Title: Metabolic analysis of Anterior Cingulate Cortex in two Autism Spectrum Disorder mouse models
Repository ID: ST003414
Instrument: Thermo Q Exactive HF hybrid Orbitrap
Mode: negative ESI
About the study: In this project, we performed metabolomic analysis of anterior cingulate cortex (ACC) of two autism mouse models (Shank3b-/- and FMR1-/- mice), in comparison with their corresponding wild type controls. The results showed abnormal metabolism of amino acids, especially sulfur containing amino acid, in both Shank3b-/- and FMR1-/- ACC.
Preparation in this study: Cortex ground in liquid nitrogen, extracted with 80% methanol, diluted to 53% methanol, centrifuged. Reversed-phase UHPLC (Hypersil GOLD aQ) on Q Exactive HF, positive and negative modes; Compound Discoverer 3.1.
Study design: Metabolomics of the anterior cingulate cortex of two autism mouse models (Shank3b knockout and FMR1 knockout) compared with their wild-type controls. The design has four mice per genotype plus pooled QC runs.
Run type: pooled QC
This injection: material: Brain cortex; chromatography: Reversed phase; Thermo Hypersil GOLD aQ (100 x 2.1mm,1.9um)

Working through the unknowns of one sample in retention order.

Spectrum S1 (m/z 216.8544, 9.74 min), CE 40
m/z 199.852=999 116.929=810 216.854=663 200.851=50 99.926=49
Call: Reads as inorganic or metal-containing ion. Confidence 0.80.

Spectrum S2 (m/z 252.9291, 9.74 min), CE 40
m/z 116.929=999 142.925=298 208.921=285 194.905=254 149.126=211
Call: Reads as inorganic or metal-containing ion. Confidence 0.80. The spectrum may be mixed.

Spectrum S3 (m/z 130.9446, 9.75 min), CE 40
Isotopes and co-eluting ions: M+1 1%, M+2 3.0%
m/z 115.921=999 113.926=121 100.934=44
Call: Reads as inorganic or metal-containing ion. Confidence 0.80.

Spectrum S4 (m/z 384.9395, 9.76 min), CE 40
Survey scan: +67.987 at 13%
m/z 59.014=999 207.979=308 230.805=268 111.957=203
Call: Reads as inorganic or metal-containing ion. Confidence 0.65.

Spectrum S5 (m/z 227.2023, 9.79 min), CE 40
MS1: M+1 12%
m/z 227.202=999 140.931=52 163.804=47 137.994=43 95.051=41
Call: Best ion formula, uncertain: C14H27O2-.

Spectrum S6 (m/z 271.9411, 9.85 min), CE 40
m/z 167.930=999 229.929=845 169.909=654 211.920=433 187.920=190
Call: Reads as inorganic or metal-containing ion. Confidence 0.80.

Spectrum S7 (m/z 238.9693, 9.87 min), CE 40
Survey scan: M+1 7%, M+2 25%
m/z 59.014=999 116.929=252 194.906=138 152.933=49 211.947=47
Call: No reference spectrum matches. Formula candidates: C6H7O6S2- 0.57. If right, neutral C6H8O6S2, [M-H]-. Assuming C6H7O6S2-: peaks explained: 152.933 C2HO4S2-, 59.014 C2H3O2-.

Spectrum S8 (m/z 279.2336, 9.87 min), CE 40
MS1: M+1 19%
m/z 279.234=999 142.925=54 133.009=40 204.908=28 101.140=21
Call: The ion is C18H31O2-.

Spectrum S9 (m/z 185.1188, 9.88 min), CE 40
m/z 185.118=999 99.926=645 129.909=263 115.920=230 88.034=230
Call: The ion is C10H17O3-. The spectrum may be mixed.

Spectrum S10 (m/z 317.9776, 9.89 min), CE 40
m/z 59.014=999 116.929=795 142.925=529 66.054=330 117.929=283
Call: Reads as inorganic or metal-containing ion. This scan alone may not settle the call. Confidence 0.78.

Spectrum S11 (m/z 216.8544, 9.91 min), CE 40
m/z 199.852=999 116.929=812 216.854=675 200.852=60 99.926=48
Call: Reads as inorganic or metal-containing ion. Confidence 0.80.

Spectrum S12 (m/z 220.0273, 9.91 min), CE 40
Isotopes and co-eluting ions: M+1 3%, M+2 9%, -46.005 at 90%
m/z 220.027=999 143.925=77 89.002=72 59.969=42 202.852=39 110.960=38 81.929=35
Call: Reads as inorganic or metal-containing ion. Confidence 0.65.

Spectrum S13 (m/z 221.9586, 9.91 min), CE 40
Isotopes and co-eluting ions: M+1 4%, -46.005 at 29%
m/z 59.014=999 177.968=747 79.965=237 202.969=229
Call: Reads as inorganic or metal-containing ion. Confidence 0.65.

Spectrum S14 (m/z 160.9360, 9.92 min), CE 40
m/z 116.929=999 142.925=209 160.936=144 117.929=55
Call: Reads as inorganic or metal-containing ion. Confidence 0.80.

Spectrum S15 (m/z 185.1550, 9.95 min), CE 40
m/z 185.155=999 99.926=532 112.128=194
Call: The ion is C11H21O2-. This scan alone may not settle the call. The spectrum may be mixed.
